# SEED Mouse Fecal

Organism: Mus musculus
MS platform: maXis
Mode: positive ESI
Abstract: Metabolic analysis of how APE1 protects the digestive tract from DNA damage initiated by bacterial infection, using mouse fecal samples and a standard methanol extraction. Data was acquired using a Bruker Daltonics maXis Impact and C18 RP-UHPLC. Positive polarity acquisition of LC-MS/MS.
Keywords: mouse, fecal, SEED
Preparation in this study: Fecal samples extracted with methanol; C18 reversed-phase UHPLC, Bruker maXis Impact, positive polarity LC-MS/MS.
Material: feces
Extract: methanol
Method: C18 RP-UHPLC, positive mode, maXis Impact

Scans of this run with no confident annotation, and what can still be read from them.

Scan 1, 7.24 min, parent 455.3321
strong (>30%): 455.331 [precursor]
medium (5-30%): 115.036 [C3H8NaO3+]
weak (<5%): 95.084 107.090 109.101 [C8H13+] 113.059 [C6H9O2+] 123.041 123.081 [C8H11O+] 125.057 [C5H10NaO2+] 137.056 [C6H10NaO2+] 137.132 [C10H17+] 139.075 [C8H11O2+] 149.129 151.076 [C9H11O2+] 165.051 165.090 [C10H13O2+] 174.097 175.146 177.091 [C11H13O2+] 179.103 [C9H16NaO2+] 183.060 193.079 197.078 [C8H14NaO4+] 209.077 219.129 227.177 235.131 237.106 239.120 251.123 255.119 [C11H20NaO5+] 295.151 323.141 363.286 364.288 453.278
What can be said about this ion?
Ion formula probably C24H48NaO6+. This scan alone may not settle the call. Estimated probability 0.78.

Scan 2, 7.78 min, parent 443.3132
strong (>30%): 151.074 [C9H11O2+] 191.105 [C12H15O2+]
medium (5-30%): 109.100 [C8H13+] 123.081 [C8H11O+] 149.094 [C10H13O+] 152.078 165.090 [C10H13O2+] 177.089 [C11H13O2+] 205.121 [C13H17O2+]
weak (<5%): 95.085 123.040 149.132 163.146 192.108 237.182 255.119
What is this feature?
Tentatively CC(=CCCC1(C)CCc2c(C)c(O)cc(C)c2O1)CCC=C(C)CCCC(C)C(=O)O or a related isomer (C28H42O4, [M+H]+). Estimated probability 0.52.
Ranked candidates for C28H42O4 [M+H]+: CC(=CCCC1(C)CCc2c(C)c(O)cc(C)c2O1)CCC=C(C)CCCC(C)C(=O)O: 8% | COc1cc(C)c2c(c1)CCC(C)(CCC=C(C)CCC=C(C)CCCC(C)C(=O)O)O2: 8% | CC(=CCCC1(C)CCc2cc(O)c(C)c(C)c2O1)CCC=C(C)CCCC(C)C(=O)O (in silico): 7% | COC(=O)C(C)CCCC(C)=CCCC(C)=CCCC1(C)CCc2cc(O)cc(C)c2O1: 4% | not listed: 73%

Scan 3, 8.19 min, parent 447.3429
strong (>30%): 447.342 [precursor]
medium (5-30%): 149.096 [C10H13O+] 181.048 [C9H9O4+] 195.063 [C10H11O4+] 209.080 [C11H13O4+] 223.095 [C12H15O4+] 237.110 [C13H17O4+] 251.125 [C14H19O4+ (loss of C14H28)] 265.141 [C15H21O4+ (loss of C13H26)] 279.155 293.173 [C17H25O4+ (loss of C11H22)] 307.191 [C18H27O4+ (loss of C10H20)] 321.202 445.326
weak (<5%): 95.084 [C7H11+] 99.044 [C5H7O2+] 109.101 [C8H13+] 119.085 [C9H11+] 123.043 123.080 [C8H11O+] 123.116 [C9H15+] 137.054 153.092 [C9H13O2+] 165.088 182.052 183.063 [C9H11O4+] 191.076 197.075 205.121 [C13H17O2+] 211.093 224.096 266.144 294.177 335.222 [C20H31O4+ (loss of C8H16)] 389.297 391.284 [C24H39O4+ (loss of C4H8)]
Which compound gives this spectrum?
Ion formula probably C28H47O4+. Estimated probability 0.75.

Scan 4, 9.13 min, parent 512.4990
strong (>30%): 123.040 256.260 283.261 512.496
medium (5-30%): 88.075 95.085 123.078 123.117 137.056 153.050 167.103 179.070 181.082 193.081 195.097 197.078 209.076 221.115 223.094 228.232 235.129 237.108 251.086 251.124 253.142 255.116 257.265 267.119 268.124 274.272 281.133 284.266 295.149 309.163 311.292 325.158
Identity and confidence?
Small ions: 123.117 C9H15+, 95.085 C7H11+, 88.075 C4H10NO+. No formula scored well. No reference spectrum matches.

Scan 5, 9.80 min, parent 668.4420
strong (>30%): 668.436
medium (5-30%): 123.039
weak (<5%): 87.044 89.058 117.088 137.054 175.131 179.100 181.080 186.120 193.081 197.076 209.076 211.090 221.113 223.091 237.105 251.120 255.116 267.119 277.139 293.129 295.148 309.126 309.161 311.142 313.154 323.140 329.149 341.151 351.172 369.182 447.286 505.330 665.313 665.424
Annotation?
Small ions: 89.058 C4H9O2+, 87.044 C4H7O2+. Possible markers: 89.058 (polyethylene glycol unit). No formula scored well. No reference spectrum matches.

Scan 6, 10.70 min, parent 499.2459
strong (>30%): 123.040 137.056 [C6H10NaO2+] 181.082 [C8H14NaO3+] 193.081 [C9H14NaO3+] 195.097 [C9H16NaO3+] 197.076 209.076 [C9H14NaO4+] 237.105 251.123 [C12H20NaO4+] 253.101 [C20H13+] 255.117 [C20H15+]
medium (5-30%): 123.080 [C8H11O+] 163.072 [C8H12NaO2+] 165.086 177.088 [C9H14NaO2+] 179.065 179.102 183.058 205.085 [C12H13O3+] 221.111 223.091 235.128 [C12H20NaO3+] 238.107 239.085 [C19H11+] 249.108 [C12H18NaO4+] 253.138 267.117 291.153 [C15H24NaO4+] 295.149 [C14H24NaO5+] 307.143 309.165 [C15H26NaO5+ (loss of C8H14O5)] 311.144 [C14H24NaO6+ (loss of C9H16O4)] 367.168 369.185 [C17H30NaO7+ (loss of C6H10O3)] 497.267 499.243
Best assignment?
Ion formula probably C23H40NaO10+. This scan alone may not settle the call. Estimated probability 0.70.

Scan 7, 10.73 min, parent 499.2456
strong (>30%): 123.040 137.055 [C6H10NaO2+] 177.086 [C9H14NaO2+] 179.102 [C9H16NaO2+] 181.082 [C8H14NaO3+] 193.080 195.097 197.076 [C8H14NaO4+] 209.076 [C9H14NaO4+] 237.106 255.117 [C20H15+] 295.149 [C14H24NaO5+]
medium (5-30%): 121.062 [C6H10NaO+] 123.081 [C8H11O+] 139.072 [C6H12NaO2+] 163.070 165.087 [C8H14NaO2+] 179.066 [C8H12NaO3+] 183.061 [C7H12NaO4+] 223.091 235.123 251.118 253.101 [C20H13+] 267.118 281.130 291.153 [C15H24NaO4+] 309.127 309.162 311.146 325.155 367.168 [C17H28NaO7+ (loss of C6H12O3)] 367.202 369.185 [C17H30NaO7+ (loss of C6H10O3)] 497.229 497.265 499.250 [precursor]
Identity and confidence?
Ion formula probably C23H40NaO10+. This scan alone may not settle the call. Estimated probability 0.72.

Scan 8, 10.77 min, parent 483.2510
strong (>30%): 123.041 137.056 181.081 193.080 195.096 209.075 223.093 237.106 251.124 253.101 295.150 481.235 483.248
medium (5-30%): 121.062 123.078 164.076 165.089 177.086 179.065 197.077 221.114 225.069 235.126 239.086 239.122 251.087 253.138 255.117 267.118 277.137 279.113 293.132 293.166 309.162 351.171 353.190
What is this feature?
Ion formula probably C23H40NaO9+. This scan alone may not settle the call.

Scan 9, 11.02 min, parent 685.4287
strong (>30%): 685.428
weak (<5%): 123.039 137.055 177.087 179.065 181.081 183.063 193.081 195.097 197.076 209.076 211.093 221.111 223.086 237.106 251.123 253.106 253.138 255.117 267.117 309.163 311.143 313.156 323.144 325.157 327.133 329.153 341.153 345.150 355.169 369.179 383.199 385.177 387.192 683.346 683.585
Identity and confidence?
Ion formula probably C42H63NaO4P+. This ion alone may not settle the call.

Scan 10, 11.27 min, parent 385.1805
strong (>30%): 123.041 181.084 [C8H14NaO3+] 183.061 [C7H12NaO4+] 255.119 [C11H20NaO5+ (loss of C6H10O3)]
medium (5-30%): 95.085 [C7H11+] 121.062 [C6H10NaO+] 125.021 [C4H6NaO3+] 137.057 [C6H10NaO2+] 139.074 164.078 165.051 [C7H10NaO3+] 169.047 [C6H10NaO4+] 177.087 [C9H14NaO2+] 179.067 [C8H12NaO3+] 179.103 [C9H16NaO2+] 193.083 [C9H14NaO3+ (loss of C8H16O5)] 195.097 [C9H16NaO3+ (loss of C8H14O5)] 196.098 197.077 [C8H14NaO4+ (loss of C9H16O4)] 207.094 209.078 211.091 223.092 [C10H16NaO4+ (loss of C7H14O4)] 225.073 [C9H14NaO5+ (loss of C8H16O3)] 237.110 [C11H18NaO4+ (loss of C6H12O4)] 239.088 [C10H16NaO5+ (loss of C7H14O3)] 251.123 [C12H20NaO4+ (loss of C5H10O4)] 253.103 [C11H18NaO5+ (loss of C6H12O3)] 253.137 267.120 295.154 [C16H23O5+ (loss of CH7NaO3)] 297.128 [C13H22NaO6+ (loss of C4H8O2)] 299.107 [C12H20NaO7+ (loss of C5H10O)] 383.201 385.177
weak (<5%): 121.100
What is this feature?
Ion formula probably C17H30NaO8+. Estimated probability 0.60.

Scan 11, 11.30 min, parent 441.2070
strong (>30%): 123.041 137.057 [C6H10NaO2+] 177.088 [C9H14NaO2+] 179.066 [C8H12NaO3+] 181.082 [C8H14NaO3+] 183.061 [C7H12NaO4+] 193.083 [C9H14NaO3+] 195.097 [C9H16NaO3+] 197.076 [C8H14NaO4+] 209.076 223.092 [C10H16NaO4+] 235.129 [C12H20NaO3+] 237.108 [C11H18NaO4+] 255.119 [C11H20NaO5+ (loss of C9H14O4)] 439.222
medium (5-30%): 121.061 [C6H10NaO+] 153.050 163.071 165.052 [C7H10NaO3+] 179.102 211.091 221.112 237.145 [C12H22NaO3+] 239.087 [C10H16NaO5+] 251.090 [C11H16NaO5+ (loss of C9H18O4)] 251.122 253.104 [C11H18NaO5+ (loss of C9H16O4)] 253.140 [C12H22NaO4+ (loss of C8H12O5)] 267.117 [C12H20NaO5+ (loss of C8H14O4)] 283.116 295.151 [C14H24NaO5+ (loss of C6H10O4)] 307.145 309.162 311.143 351.179 441.211 [precursor]
What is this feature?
Ion C20H34NaO9+, likely [M+Na]+ of C20H34O9; structure open. This scan alone may not settle the call. Estimated probability 0.79.

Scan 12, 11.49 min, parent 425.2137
strong (>30%): 123.041 181.082 [C8H14NaO3+] 183.062 [C7H12NaO4+] 193.083 [C9H14NaO3+] 195.096 209.078 [C9H14NaO4+] 221.116 237.108 [C11H18NaO4+ (loss of C9H16O4)] 295.149 [C14H24NaO5+ (loss of C6H10O3)] 423.230 425.213 [precursor]
medium (5-30%): 121.062 [C6H10NaO+] 137.056 [C6H10NaO2+] 138.063 153.051 [C6H10NaO3+] 165.049 165.087 [C8H14NaO2+] 177.087 [C9H14NaO2+] 179.067 [C8H12NaO3+] 179.102 [C9H16NaO2+] 197.077 [C8H14NaO4+] 207.098 [C10H16NaO3+] 223.093 [C10H16NaO4+] 235.127 251.126 253.102 [C11H18NaO5+ (loss of C9H16O3)] 255.116 267.118 [C12H20NaO5+ (loss of C8H14O3)] 277.138 [C14H22NaO4+ (loss of C6H12O4)] 279.119 [C13H20NaO5+ (loss of C7H14O3)] 279.155 [C14H24NaO4+ (loss of C6H10O4)] 293.134 [C14H22NaO5+ (loss of C6H12O3)] 307.147 309.129 [C14H22NaO6+ (loss of C6H12O2)] 365.189 423.197
Identity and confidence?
Ion C20H34NaO8+, likely [M+Na]+ of C20H34O8; structure open. Estimated probability 0.88.

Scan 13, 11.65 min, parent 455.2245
strong (>30%): 121.061 [C6H10NaO+] 123.041 137.059 [C8H9O2+] 181.083 [C8H14NaO3+] 193.083 [C9H14NaO3+] 209.078 [C9H14NaO4+] 255.121
medium (5-30%): 153.050 [C6H10NaO3+] 163.073 [C8H12NaO2+] 165.053 177.088 [C9H14NaO2+] 179.068 [C8H12NaO3+] 179.103 [C9H16NaO2+] 183.061 [C7H12NaO4+] 191.067 [C9H12NaO3+] 195.100 197.078 211.092 [C9H16NaO4+] 223.095 225.073 [C9H14NaO5+] 235.091 235.129 [C12H20NaO3+] 237.110 249.110 251.122 [C12H20NaO4+] 253.103 [C11H18NaO5+] 253.142 267.119 [C12H20NaO5+ (loss of C9H16O4)] 293.130 309.127 309.169 323.148 [C15H24NaO6+ (loss of C6H12O3)] 325.160 [C15H26NaO6+ (loss of C6H10O3)] 453.215 453.243 455.220
What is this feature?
Ion C21H36NaO9+, likely [M+Na]+ of C21H36O9; structure open. This scan alone may not settle the call. Estimated probability 0.78.

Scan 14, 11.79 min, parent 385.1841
strong (>30%): 123.042 137.057 [C6H10NaO2+] 181.083 [C8H14NaO3+] 183.063 195.100 255.121
medium (5-30%): 80.023 121.062 [C6H10NaO+] 125.019 [C4H6NaO3+] 138.061 149.057 [C7H10NaO2+] 163.072 [C8H12NaO2+] 165.051 [C7H10NaO3+] 166.056 177.088 [C9H14NaO2+] 179.068 [C8H12NaO3+] 179.104 [C9H16NaO2+] 193.086 [C11H13O3+ (loss of C6H17NaO5)] 197.079 209.080 [C11H13O4+ (loss of C6H17NaO4)] 211.094 223.093 [C10H16NaO4+ (loss of C7H14O4)] 225.072 [C9H14NaO5+ (loss of C8H16O3)] 235.130 237.110 [C11H18NaO4+ (loss of C6H12O4)] 238.113 251.090 [C11H16NaO5+ (loss of C6H14O3)] 251.125 [C12H20NaO4+ (loss of C5H10O4)] 253.106 253.141 [C12H22NaO4+ (loss of C5H8O4)] 256.125 267.120 295.149 [C14H24NaO5+ (loss of C3H6O3)] 383.165 383.208 385.183 [precursor]
Which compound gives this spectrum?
Ion formula probably C17H30NaO8+. Estimated probability 0.60.

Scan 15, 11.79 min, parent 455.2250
strong (>30%): 123.041 137.058 [C6H10NaO2+] 181.084 193.084 197.078 [C8H14NaO4+] 209.079 223.096 [C12H15O4+]
medium (5-30%): 121.064 [C8H9O+] 125.020 [C4H6NaO3+] 163.073 164.080 165.050 179.067 [C8H12NaO3+] 179.105 183.063 [C7H12NaO4+] 191.068 193.118 [C10H18NaO2+] 195.101 [C11H15O3+] 205.086 [C12H13O3+] 207.098 [C10H16NaO3+] 221.116 [C13H17O3+] 235.130 237.110 251.089 [C11H16NaO5+] 251.127 253.105 255.119 [C11H20NaO5+] 267.121 271.113 [C11H20NaO6+ (loss of C10H16O3)] 281.136 295.149 [C14H24NaO5+ (loss of C7H12O4)] 307.150 [C15H24NaO5+ (loss of C6H12O4)] 323.143 [C15H24NaO6+ (loss of C6H12O3)] 325.164 453.251 455.224 [precursor]
Best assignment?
Ion C21H36NaO9+, likely [M+Na]+ of C21H36O9; structure open. This scan alone may not settle the call. Estimated probability 0.77.
